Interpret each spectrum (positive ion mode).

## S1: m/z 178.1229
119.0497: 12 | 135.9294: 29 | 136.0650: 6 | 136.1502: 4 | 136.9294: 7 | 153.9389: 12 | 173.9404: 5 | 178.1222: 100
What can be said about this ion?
Tentative composition C11H16NO+. Eluted at 10.7 min.

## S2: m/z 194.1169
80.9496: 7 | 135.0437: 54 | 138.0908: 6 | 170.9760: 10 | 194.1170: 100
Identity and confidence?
Likely formula C11H15NO2 ([M+H]+, ion C11H16NO2+). Eluted at 10.7 min.
Peak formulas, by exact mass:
  194.1170 = precursor
  138.0908 = C8H12NO+ (C3H4O lost)
  135.0437 = C8H7O2+ (C3H9N lost)
Possible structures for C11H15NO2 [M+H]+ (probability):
  1,3-Benzodioxolylbutanamine, CCC(N)Cc1ccc2c(c1)OCO2, p=0.08
  N-(1,3-benzodioxol-5-ylmethyl)propan-2-amine, CC(C)NCc1ccc2c(c1)OCO2, p=0.04
  not listed, p=0.88

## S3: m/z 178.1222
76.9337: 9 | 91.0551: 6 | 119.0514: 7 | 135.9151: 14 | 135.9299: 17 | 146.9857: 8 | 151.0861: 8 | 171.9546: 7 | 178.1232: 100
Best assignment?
The ion is C11H16NO+. A better scan would help confirm this. Eluted at 10.7 min.

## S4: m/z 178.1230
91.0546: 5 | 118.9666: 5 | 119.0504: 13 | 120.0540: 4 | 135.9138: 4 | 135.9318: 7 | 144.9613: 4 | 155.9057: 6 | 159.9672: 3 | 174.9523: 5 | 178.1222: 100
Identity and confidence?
Tentative composition C11H16NO+. Eluted at 10.7 min.

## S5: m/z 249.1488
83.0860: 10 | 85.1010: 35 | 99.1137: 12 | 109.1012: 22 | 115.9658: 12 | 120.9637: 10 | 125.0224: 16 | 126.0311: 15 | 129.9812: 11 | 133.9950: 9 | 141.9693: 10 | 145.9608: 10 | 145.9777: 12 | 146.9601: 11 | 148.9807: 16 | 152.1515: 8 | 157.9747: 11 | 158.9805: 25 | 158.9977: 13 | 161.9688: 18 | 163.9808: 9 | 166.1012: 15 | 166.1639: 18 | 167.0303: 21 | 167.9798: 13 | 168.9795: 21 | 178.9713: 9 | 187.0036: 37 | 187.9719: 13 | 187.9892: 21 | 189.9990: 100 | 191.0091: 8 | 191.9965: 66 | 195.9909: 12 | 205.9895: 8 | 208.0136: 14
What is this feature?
Tentative composition C15H21O3+. A better scan would help confirm this. Some main peaks are unassigned, so the spectrum may be mixed. Eluted at 10.6 min.

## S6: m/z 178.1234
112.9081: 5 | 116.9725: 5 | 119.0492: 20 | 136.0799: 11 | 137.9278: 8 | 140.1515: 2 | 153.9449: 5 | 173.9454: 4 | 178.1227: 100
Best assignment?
Tentative composition C11H16NO+. Eluted at 10.7 min.

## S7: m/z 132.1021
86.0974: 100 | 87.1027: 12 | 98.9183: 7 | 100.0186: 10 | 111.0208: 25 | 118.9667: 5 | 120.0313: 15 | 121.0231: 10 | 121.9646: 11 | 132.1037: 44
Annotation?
Tentatively Leucine, CC(C)CC(N)C(=O)O or a related isomer (C6H13NO2, [M+H]+). A better scan would help confirm this. Eluted at 10.6 min.
Peak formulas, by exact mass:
  86.0974 = C5H12N+ (CH2O2 lost)
Possible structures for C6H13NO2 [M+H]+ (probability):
  Leucine, CC(C)CC(N)C(=O)O, p=0.59
  Isoleucine, CCC(C)C(N)C(=O)O, p=0.05
  not listed, p=0.36

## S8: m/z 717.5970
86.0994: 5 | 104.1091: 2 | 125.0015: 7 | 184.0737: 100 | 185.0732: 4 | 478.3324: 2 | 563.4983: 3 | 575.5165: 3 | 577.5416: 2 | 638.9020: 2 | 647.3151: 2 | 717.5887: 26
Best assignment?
Likely formula C40H81N2O6P ([M+H]+, ion C40H82N2O6P+). A better scan would help confirm this. Eluted at 11.0 min.

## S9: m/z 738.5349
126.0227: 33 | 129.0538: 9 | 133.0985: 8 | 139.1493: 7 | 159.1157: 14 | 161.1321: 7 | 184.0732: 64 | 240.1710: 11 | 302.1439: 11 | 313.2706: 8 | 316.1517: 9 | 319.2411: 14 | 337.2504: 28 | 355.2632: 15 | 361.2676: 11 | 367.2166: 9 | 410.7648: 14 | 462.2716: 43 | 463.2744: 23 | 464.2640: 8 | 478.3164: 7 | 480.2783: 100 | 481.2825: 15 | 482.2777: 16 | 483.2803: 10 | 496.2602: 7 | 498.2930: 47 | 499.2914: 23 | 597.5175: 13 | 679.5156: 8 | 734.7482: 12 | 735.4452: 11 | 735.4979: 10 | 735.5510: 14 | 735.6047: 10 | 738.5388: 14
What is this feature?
Tentative composition C42H77NO7P+. A better scan would help confirm this. Eluted at 10.8 min.
Peak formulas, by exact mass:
  738.5388 = precursor
  498.2930 = C26H45NO6P+
  313.2706 = C19H37O3+
  240.1710 = C10H27NO3P+
  161.1321 = C12H17+
  159.1157 = C12H15+
  139.1493 = C10H19+
  129.0538 = C6H9O3+

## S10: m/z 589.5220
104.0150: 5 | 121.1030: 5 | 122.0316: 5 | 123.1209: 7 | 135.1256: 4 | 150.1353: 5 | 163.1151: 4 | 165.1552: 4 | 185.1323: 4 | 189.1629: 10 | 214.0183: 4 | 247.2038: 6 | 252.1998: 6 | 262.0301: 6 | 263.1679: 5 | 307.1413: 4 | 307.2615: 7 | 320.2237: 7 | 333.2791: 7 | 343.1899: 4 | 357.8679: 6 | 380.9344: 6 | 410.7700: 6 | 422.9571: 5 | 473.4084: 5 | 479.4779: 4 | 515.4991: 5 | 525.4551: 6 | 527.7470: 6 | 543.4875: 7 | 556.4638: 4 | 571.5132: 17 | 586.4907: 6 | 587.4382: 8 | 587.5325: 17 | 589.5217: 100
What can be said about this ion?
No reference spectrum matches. Formula: undetermined. Mass differences fit H2O to 571.5132. Eluted at 10.8 min.

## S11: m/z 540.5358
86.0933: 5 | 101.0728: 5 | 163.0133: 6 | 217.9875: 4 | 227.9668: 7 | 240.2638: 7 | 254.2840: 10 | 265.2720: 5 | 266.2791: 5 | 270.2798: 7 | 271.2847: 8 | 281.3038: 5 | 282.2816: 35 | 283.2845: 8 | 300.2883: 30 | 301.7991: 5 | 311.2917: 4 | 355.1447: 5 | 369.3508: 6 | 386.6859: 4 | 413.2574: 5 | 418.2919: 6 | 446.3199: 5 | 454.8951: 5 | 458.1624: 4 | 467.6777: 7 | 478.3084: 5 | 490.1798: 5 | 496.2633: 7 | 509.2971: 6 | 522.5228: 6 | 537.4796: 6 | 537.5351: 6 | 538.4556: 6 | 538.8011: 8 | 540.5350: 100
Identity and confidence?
Tentative composition C34H70NO3+. Eluted at 11.0 min.

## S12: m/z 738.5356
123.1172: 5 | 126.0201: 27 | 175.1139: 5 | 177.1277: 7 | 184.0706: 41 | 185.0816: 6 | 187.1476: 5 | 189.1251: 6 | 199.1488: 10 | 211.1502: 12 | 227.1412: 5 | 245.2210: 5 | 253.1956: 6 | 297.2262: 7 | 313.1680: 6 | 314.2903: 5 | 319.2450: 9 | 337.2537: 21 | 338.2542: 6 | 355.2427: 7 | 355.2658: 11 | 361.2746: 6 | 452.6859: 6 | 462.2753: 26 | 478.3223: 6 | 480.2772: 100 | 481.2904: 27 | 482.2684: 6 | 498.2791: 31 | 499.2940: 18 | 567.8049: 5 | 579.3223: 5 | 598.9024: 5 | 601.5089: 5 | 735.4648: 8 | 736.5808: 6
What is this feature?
Tentative composition C42H77NO7P+. A better scan would help confirm this. Eluted at 10.8 min.

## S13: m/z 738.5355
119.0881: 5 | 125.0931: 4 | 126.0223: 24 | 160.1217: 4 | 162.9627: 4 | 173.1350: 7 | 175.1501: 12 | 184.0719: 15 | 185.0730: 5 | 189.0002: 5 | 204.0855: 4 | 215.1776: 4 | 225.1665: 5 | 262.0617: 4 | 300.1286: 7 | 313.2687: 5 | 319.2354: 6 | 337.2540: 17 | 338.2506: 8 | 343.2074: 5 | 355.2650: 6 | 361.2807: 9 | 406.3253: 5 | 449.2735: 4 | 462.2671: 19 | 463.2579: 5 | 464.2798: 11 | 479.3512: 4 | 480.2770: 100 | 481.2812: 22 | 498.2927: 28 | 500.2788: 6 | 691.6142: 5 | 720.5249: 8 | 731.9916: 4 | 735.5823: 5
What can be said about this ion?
Tentative composition C42H77NO7P+. A better scan would help confirm this. Some main peaks are unassigned, so the spectrum may be mixed. Eluted at 10.8 min.

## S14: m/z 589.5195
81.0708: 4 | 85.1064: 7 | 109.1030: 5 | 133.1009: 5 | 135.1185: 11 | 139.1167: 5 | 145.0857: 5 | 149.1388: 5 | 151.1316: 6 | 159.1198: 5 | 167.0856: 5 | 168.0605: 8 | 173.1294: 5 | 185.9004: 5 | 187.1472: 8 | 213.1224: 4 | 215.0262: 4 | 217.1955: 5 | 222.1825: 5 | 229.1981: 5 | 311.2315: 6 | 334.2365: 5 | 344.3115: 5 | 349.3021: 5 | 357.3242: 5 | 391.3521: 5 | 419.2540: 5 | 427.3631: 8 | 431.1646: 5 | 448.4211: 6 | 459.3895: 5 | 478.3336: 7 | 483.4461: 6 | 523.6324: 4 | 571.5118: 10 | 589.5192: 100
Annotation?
Tentative composition C38H69O4+. Eluted at 10.8 min.

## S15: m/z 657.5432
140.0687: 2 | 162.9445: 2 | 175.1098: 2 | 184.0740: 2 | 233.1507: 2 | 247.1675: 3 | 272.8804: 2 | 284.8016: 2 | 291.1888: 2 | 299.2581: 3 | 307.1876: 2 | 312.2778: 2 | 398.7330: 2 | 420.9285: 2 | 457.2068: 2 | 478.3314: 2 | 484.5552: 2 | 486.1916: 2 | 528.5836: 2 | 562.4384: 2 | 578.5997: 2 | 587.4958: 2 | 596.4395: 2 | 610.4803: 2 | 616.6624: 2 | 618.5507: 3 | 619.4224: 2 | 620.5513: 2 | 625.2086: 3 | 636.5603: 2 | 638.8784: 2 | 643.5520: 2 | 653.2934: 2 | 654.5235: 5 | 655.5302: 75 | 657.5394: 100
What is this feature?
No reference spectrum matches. Ranked ion formulas (unconfirmed): C42H73O5+ 0.35. Eluted at 11.0 min.

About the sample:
Organism: Mus musculus
Mass spectrometer: maXis
Preparation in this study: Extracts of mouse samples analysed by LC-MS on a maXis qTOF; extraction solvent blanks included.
Sample metadata: model: MUP-uPA; genotype: wild type
Data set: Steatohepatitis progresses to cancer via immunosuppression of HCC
Tags: HCC, NAFLD, NASH
Accession: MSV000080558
